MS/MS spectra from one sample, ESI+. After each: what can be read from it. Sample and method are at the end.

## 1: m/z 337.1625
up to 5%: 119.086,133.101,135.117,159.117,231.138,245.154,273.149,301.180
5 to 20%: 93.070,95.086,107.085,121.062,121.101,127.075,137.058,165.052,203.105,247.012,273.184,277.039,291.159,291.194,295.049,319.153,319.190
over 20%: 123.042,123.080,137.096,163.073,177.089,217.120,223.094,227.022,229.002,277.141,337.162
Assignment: Likely formula C16H26O6 ([M+Na]+, ion C16H26NaO6+). Estimated probability 0.79. Eluted at 7.8 min.
Peaks:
- m/z 337.162 precursor
- m/z 277.141 C14H22NaO4+ (loss of C2H4O2)
- m/z 245.154 C16H21O2+ (loss of H5NaO4)
- m/z 231.138 C15H19O2+ (loss of CH7NaO4)
- m/z 223.094 C10H16NaO4+ (loss of C6H10O2)
- m/z 217.120 C12H18NaO2+ (loss of C4H8O4)
- m/z 203.105 C11H16NaO2+ (loss of C5H10O4)
- m/z 177.089 C9H14NaO2+ (loss of C7H12O4)
- m/z 165.052 C7H10NaO3+ (loss of C9H16O3)
- m/z 163.073 C8H12NaO2+ (loss of C8H14O4)
- m/z 159.117 C12H15+ (loss of C4H11NaO6)
- m/z 137.096 C9H13O+
- m/z 137.058 C6H10NaO2+
- m/z 135.117 C10H15+
- m/z 133.101 C10H13+
- m/z 127.075 C7H11O2+
- m/z 123.042 C5H8NaO2+
- m/z 121.062 C6H10NaO+
- m/z 119.086 C9H11+
- m/z 107.085 C8H11+
- m/z 95.086 C7H11+
- m/z 93.070 C7H9+

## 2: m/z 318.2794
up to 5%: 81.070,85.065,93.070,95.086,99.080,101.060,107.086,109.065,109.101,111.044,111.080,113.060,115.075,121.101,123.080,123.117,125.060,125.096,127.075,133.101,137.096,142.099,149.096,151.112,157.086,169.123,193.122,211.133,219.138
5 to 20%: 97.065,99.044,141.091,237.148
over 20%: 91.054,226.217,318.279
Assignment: Best ion formula, uncertain: C21H36NO+. A better scan would help confirm this. Estimated probability 0.83. Eluted at 7.9 min.
Peaks:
- m/z 318.279 precursor
- m/z 226.217 C14H28NO+ (loss of C7H8)
- m/z 111.080 C7H11O+
- m/z 109.101 C8H13+
- m/z 109.065 C7H9O+
- m/z 99.080 C6H11O+
- m/z 97.065 C6H9O+
- m/z 95.086 C7H11+
- m/z 91.054 C7H7+
- m/z 85.065 C5H9O+

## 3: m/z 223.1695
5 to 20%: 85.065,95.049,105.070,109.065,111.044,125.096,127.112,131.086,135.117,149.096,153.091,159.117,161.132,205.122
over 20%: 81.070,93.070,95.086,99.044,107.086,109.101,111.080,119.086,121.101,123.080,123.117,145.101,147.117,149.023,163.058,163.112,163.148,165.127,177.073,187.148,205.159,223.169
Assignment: Ion formula C14H23O2+; adduct and structure open. Estimated probability 1.00. Eluted at 7.9 min.
Peaks:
- m/z 223.169 precursor
- m/z 205.159 C14H21O+ (loss of H2O)
- m/z 187.148 C14H19+ (loss of 2 H2O)
- m/z 165.127 C11H17O+ (loss of C3H6O)
- m/z 163.148 C12H19+ (loss of C2H4O2)
- m/z 163.112 C11H15O+ (loss of C3H8O)
- m/z 161.132 C12H17+ (loss of C2H6O2)
- m/z 159.117 C12H15+ (loss of C2H8O2)
- m/z 153.091 C9H13O2+ (loss of C5H10)
- m/z 149.096 C10H13O+ (loss of C4H10O)
- m/z 147.117 C11H15+ (loss of C3H8O2)
- m/z 145.101 C11H13+ (loss of C3H10O2)
- m/z 135.117 C10H15+ (loss of C4H8O2)
- m/z 127.112 C8H15O+ (loss of C6H8O)
- m/z 125.096 C8H13O+ (loss of C6H10O)
- m/z 123.117 C9H15+ (loss of C5H8O2)
- m/z 119.086 C9H11+ (loss of C5H12O2)
- m/z 111.080 C7H11O+ (loss of C7H12O)
- m/z 111.044 C6H7O2+ (loss of C8H16)
- m/z 109.101 C8H13+ (loss of C6H10O2)
- m/z 109.065 C7H9O+ (loss of C7H14O)
- m/z 107.086 C8H11+ (loss of C6H12O2)
- m/z 105.070 C8H9+ (loss of C6H14O2)
- m/z 99.044 C5H7O2+ (loss of C9H16)
- m/z 95.086 C7H11+ (loss of C7H12O2)
- m/z 95.049 C6H7O+ (loss of C8H16O)
- m/z 93.070 C7H9+ (loss of C7H14O2)
- m/z 85.065 C5H9O+ (loss of C9H14O)
- m/z 81.070 C6H9+ (loss of C8H14O2)

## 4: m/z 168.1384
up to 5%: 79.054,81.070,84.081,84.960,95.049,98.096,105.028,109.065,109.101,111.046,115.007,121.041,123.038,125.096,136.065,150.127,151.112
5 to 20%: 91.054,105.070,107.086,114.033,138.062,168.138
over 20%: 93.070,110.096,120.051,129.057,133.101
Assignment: Likely formula C10H17NO ([M+H]+, ion C10H18NO+). Eluted at 7.9 min.

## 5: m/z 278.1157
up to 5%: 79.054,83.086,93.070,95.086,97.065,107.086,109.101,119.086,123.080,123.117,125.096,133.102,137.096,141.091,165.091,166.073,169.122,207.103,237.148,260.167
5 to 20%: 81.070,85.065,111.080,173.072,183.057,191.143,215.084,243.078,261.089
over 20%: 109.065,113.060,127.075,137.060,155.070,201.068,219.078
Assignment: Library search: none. Formula candidates: C11H21NO5P+ (score 0.54, explains 93%). If right, neutral C11H20NO5P, [M+H]+. If C11H21NO5P+: fragment formulas: 261.089 C11H18O5P+, 243.078 C11H16O4P+, 219.078 C9H16O4P+, 215.084 C10H16O3P+, 201.068 C9H14O3P+, 137.060 C8H9O2+, 127.075 C7H11O2+, 113.060 C6H9O2+, 111.080 C7H11O+, 109.065 C7H9O+, 85.065 C5H9O+, 81.070 C6H9+. Mass differences fit NH3 to 261.089. Eluted at 8.0 min.

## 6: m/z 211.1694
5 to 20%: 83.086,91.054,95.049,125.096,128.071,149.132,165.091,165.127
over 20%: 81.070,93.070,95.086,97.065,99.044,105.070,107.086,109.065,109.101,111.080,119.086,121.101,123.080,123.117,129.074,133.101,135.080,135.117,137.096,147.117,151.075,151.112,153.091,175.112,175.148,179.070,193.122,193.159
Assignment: Likely formula C13H22O2 ([M+H]+, ion C13H23O2+). Estimated probability 0.80. Eluted at 8.0 min.
Peaks:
- m/z 193.159 C13H21O+ (loss of H2O)
- m/z 175.148 C13H19+ (loss of 2 H2O)
- m/z 165.127 C11H17O+ (loss of C2H6O)
- m/z 153.091 C9H13O2+ (loss of C4H10)
- m/z 151.112 C10H15O+ (loss of C3H8O)
- m/z 149.132 C11H17+ (loss of C2H6O2)
- m/z 147.117 C11H15+ (loss of C2H8O2)
- m/z 137.096 C9H13O+ (loss of C4H10O)
- m/z 135.117 C10H15+ (loss of C3H8O2)
- m/z 133.101 C10H13+ (loss of C3H10O2)
- m/z 125.096 C8H13O+ (loss of C5H10O)
- m/z 123.117 C9H15+ (loss of C4H8O2)
- m/z 111.080 C7H11O+ (loss of C6H12O)
- m/z 109.101 C8H13+ (loss of C5H10O2)
- m/z 109.065 C7H9O+ (loss of C6H14O)
- m/z 107.086 C8H11+ (loss of C5H12O2)
- m/z 105.070 C8H9+ (loss of C5H14O2)
- m/z 99.044 C5H7O2+ (loss of C8H16)
- m/z 97.065 C6H9O+ (loss of C7H14O)
- m/z 95.086 C7H11+ (loss of C6H12O2)
- m/z 95.049 C6H7O+ (loss of C7H16O)
- m/z 93.070 C7H9+ (loss of C6H14O2)
- m/z 91.054 C7H7+ (loss of C6H16O2)
- m/z 83.086 C6H11+ (loss of C7H12O2)
- m/z 81.070 C6H9+ (loss of C7H14O2)

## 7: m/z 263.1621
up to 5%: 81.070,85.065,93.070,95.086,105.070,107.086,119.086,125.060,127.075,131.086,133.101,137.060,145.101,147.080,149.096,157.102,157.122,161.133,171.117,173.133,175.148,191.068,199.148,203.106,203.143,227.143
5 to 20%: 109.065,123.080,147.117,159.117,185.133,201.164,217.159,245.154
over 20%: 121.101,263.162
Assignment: Best ion formula, uncertain: C14H24NaO3+. The call may need more than this one scan. Estimated probability 0.55. Eluted at 8.0 min.
Peaks:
- m/z 263.162 precursor
- m/z 203.143 C14H19O+ (loss of H5NaO2)
- m/z 191.068 C9H12NaO3+ (loss of C5H12)
- m/z 185.133 C14H17+ (loss of H7NaO3)
- m/z 175.148 C13H19+ (loss of CH5NaO3)
- m/z 173.133 C13H17+ (loss of CH7NaO3)
- m/z 171.117 C13H15+ (loss of CH9NaO3)
- m/z 161.133 C12H17+ (loss of C2H7NaO3)
- m/z 159.117 C12H15+ (loss of C2H9NaO3)
- m/z 157.122 C9H17O2+ (loss of C5H7NaO)
- m/z 157.102 C12H13+ (loss of C2H11NaO3)
- m/z 149.096 C10H13O+ (loss of C4H11NaO2)
- m/z 147.117 C11H15+ (loss of C3H9NaO3)
- m/z 145.101 C11H13+ (loss of C3H11NaO3)
- m/z 137.060 C8H9O2+ (loss of C6H15NaO)
- m/z 133.101 C10H13+ (loss of C4H11NaO3)
- m/z 131.086 C10H11+ (loss of C4H13NaO3)
- m/z 127.075 C7H11O2+ (loss of C7H13NaO)
- m/z 125.060 C7H9O2+ (loss of C7H15NaO)
- m/z 119.086 C9H11+ (loss of C5H13NaO3)
- m/z 109.065 C7H9O+ (loss of C7H15NaO2)
- m/z 107.086 C8H11+ (loss of C6H13NaO3)
- m/z 105.070 C8H9+ (loss of C6H15NaO3)
- m/z 95.086 C7H11+ (loss of C7H13NaO3)
- m/z 93.070 C7H9+ (loss of C7H15NaO3)
- m/z 85.065 C5H9O+ (loss of C9H15NaO2)
- m/z 81.070 C6H9+ (loss of C8H15NaO3)

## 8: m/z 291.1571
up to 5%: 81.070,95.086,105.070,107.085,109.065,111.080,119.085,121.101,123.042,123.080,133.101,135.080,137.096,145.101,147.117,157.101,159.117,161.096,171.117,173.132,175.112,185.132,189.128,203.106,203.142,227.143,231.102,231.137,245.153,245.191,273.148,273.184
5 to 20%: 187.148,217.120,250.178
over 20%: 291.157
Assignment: Likely formula C15H24O4 ([M+Na]+, ion C15H24NaO4+). Estimated probability 0.88. Eluted at 8.2 min.
Peaks:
- m/z 291.157 precursor
- m/z 231.137 C15H19O2+ (loss of H5NaO2)
- m/z 217.120 C12H18NaO2+ (loss of C3H6O2)
- m/z 203.142 C14H19O+ (loss of CH5NaO3)
- m/z 203.106 C13H15O2+ (loss of C2H9NaO2)
- m/z 189.128 C13H17O+ (loss of C2H7NaO3)
- m/z 187.148 C14H19+ (loss of CH5NaO4)
- m/z 185.132 C14H17+ (loss of CH7NaO4)
- m/z 175.112 C12H15O+ (loss of C3H9NaO3)
- m/z 173.132 C13H17+ (loss of C2H7NaO4)
- m/z 171.117 C13H15+ (loss of C2H9NaO4)
- m/z 161.096 C11H13O+ (loss of C4H11NaO3)
- m/z 159.117 C12H15+ (loss of C3H9NaO4)
- m/z 157.101 C12H13+ (loss of C3H11NaO4)
- m/z 147.117 C11H15+ (loss of C4H9NaO4)
- m/z 145.101 C11H13+ (loss of C4H11NaO4)
- m/z 137.096 C9H13O+ (loss of C6H11NaO3)
- m/z 135.080 C9H11O+ (loss of C6H13NaO3)
- m/z 133.101 C10H13+ (loss of C5H11NaO4)
- m/z 123.042 C5H8NaO2+ (loss of C10H16O2)
- m/z 119.085 C9H11+ (loss of C6H13NaO4)
- m/z 111.080 C7H11O+ (loss of C8H13NaO3)
- m/z 109.065 C7H9O+ (loss of C8H15NaO3)
- m/z 107.085 C8H11+ (loss of C7H13NaO4)
- m/z 105.070 C8H9+ (loss of C7H15NaO4)
- m/z 95.086 C7H11+ (loss of C8H13NaO4)
- m/z 81.070 C6H9+

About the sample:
Source given for the study: environmental samples
Instrument: Q Exactive
Preparation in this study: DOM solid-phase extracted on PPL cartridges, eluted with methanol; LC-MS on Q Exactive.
This injection: extract: PPL solid-phase extraction, methanol; setting: water depth 900 m; material: seawater dissolved organic matter (PPL extract)
Study: DOM - Patagonia Fjord
